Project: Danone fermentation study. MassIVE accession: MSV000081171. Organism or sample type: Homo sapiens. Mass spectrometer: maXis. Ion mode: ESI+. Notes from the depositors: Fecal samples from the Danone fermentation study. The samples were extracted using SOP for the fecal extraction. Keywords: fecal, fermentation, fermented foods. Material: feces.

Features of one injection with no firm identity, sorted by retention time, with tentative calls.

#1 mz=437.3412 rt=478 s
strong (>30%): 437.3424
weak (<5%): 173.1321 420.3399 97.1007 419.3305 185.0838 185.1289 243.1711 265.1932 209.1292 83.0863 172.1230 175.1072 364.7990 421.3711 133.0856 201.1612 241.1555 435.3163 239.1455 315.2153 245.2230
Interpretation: Ion formula probably C30H45O2+.

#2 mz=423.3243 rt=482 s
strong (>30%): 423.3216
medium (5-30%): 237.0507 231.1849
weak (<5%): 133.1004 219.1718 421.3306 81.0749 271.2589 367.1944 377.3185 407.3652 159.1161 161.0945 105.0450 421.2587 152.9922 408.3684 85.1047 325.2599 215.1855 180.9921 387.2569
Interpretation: The ion is C27H44NaO2+. Another ion of the same compound would help confirm this.

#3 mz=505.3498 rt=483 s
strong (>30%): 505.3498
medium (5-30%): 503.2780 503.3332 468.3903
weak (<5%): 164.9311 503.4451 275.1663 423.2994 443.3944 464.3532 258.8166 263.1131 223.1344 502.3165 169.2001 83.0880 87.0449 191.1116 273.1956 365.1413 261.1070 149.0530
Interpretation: Ion formula probably C28H50NaO6+. A better scan would help confirm this.

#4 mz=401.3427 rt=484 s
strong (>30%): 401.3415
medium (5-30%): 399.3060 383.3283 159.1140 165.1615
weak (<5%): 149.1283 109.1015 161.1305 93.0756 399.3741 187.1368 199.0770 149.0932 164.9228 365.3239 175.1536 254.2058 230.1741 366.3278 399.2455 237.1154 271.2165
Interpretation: Ion formula probably C27H45O2+.

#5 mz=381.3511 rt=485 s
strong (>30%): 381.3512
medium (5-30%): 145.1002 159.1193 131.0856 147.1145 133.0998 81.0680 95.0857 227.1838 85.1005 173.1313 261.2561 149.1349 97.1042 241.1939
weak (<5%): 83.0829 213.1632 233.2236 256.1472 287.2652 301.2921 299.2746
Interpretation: Ion formula probably C28H45+.

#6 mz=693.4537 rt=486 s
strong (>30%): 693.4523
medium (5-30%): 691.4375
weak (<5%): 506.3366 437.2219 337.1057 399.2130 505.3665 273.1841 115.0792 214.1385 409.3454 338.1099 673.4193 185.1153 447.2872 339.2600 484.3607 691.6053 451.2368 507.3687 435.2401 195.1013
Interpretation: The ion is C37H66NaO10+. A better scan would help confirm this.

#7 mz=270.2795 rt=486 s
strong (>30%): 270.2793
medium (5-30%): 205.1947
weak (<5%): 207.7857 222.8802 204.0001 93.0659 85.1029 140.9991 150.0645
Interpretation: Ion formula probably C17H36NO+. A better scan would help confirm this.

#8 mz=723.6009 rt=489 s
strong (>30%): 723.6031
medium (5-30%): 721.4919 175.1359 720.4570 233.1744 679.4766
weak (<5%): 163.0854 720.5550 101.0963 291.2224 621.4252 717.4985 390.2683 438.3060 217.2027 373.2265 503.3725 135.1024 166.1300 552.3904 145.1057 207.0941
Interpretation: Ion formula probably C44H80N2NaO4+. Another ion of the same compound would help confirm this.

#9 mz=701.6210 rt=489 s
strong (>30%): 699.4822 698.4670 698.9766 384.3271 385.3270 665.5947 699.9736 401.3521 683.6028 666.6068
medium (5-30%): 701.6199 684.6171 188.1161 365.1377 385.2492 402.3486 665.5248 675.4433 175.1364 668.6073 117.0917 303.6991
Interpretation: Ion formula probably C44H81N2O4+.

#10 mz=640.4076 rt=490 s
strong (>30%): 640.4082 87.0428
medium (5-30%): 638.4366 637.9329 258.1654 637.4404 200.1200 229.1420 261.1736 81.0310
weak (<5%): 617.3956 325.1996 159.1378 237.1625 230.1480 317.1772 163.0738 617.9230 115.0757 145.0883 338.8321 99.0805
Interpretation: Small ions: 159.1378 C9H19O2+, 115.0757 C6H11O2+, 99.0805 C6H11O+, 87.0428 C4H7O2+. No formula scored well. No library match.

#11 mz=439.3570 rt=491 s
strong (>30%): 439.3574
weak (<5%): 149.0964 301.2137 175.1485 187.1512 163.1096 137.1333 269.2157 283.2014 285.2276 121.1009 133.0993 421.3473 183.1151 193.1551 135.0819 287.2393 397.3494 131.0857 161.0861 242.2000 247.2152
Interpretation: Ion formula probably C30H47O2+.

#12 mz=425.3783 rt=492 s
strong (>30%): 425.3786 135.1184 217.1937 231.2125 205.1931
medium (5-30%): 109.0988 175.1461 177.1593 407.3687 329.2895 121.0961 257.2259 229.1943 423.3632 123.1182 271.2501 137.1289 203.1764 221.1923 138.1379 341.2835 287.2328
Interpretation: The ion is C30H49O+.

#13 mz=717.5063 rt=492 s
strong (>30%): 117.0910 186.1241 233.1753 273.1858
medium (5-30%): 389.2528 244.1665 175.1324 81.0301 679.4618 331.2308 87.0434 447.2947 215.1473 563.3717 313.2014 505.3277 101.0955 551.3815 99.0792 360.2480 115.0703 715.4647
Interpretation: Small ions: 117.0910 C6H13O2+, 87.0434 C4H7O2+. No formula scored well. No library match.

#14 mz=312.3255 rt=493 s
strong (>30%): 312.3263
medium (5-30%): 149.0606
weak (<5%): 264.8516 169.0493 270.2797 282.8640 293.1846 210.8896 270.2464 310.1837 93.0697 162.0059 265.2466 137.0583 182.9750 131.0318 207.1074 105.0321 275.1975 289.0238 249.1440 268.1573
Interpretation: Ion formula probably C20H42NO+. A better scan would help confirm this.

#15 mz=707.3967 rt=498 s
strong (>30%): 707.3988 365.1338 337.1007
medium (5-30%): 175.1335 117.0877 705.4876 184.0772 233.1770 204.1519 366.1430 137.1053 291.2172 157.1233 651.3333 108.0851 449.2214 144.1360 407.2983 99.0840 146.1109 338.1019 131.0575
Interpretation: Mass differences fit C4H8 to 651.3333. No formula scored well. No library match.

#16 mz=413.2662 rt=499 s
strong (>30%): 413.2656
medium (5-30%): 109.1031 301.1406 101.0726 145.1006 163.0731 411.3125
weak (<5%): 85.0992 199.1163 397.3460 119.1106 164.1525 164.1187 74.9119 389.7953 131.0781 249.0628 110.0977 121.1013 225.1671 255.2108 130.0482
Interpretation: Ion formula probably C24H38NaO4+.

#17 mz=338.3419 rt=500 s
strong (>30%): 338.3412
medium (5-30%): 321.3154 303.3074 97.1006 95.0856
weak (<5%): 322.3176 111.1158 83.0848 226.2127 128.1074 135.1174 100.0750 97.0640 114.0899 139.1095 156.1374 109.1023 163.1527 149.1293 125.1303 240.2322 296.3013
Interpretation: Likely the lipid FA 22:1 amide (C22H43NO, [M+H]+).
Peak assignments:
  83.0848 = C6H11+
  95.0856 = C7H11+
  97.0640 = C6H9O+
  97.1006 = C7H13+
  100.0750 = C5H10NO+
  111.1158 = C8H15+
  128.1074 = C7H14NO+
  156.1374 = C9H18NO+
  240.2322 = C15H30NO+ loss of C7H14
  321.3154 = C22H41O+ loss of NH3
  338.3412 = C22H44NO+ precursor

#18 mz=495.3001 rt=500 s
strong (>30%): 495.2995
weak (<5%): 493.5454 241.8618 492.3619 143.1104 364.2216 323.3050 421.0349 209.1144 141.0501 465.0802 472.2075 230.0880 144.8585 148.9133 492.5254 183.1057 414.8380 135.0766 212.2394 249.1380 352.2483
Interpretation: The ion is C29H45NaO3P+. Another ion of the same compound would help confirm this.

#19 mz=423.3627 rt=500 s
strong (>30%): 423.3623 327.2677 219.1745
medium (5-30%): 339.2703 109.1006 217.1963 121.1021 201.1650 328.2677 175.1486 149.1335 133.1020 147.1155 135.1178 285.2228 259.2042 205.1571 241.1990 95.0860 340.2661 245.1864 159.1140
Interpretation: Likely formula C30H46O ([M+H]+, ion C30H47O+).

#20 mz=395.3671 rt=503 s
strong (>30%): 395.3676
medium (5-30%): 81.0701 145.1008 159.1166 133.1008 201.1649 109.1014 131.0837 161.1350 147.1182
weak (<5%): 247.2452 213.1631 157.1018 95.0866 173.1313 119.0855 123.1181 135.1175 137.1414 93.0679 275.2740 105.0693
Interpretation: Ion formula probably C29H47+. Likely class: Steroids and steroid derivatives.
Peak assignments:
  81.0701 = C6H9+
  105.0693 = C8H9+
  109.1014 = C8H13+
  119.0855 = C9H11+
  133.1008 = C10H13+
  145.1008 = C11H13+
  159.1166 = C12H15+
  173.1313 = C13H17+
  213.1631 = C16H21+
  275.2740 = C20H35+
  395.3676 = C29H47+ precursor
Candidates, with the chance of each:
  Ikshusterol, CCC(CCC(C)C1CCC2C3C(O)C=C4CC(O)CCC4(C)C3CCC12C)C(C)C as [M+H-2H2O]+ 19%
  Stigmast-4-ene-3,6-diol, CCC(CCC(C)C1CCC2C3CC(O)C4=CC(O)CCC4(C)C3CCC12C)C(C)C as [M+H-2H2O]+ 4%
  CCC(CCC(C)C1CCC2C3C=CC4=CC=CCC4(C)C3CCC12C)C(C)C as [M+H]+ 4%
  not listed 73%

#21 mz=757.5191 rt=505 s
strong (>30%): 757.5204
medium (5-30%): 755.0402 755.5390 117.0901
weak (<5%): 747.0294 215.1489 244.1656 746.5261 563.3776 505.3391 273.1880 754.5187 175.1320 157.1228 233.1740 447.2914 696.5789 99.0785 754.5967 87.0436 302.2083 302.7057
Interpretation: Ion formula probably C41H75NO9P+. The selected precursor is its M+1 isotope peak.

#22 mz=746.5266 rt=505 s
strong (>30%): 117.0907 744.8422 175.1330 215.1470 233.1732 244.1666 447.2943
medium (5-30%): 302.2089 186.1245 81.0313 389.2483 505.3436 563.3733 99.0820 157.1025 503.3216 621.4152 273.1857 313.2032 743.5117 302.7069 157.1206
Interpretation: Small ions: 117.0907 C6H13O2+. No formula scored well. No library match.
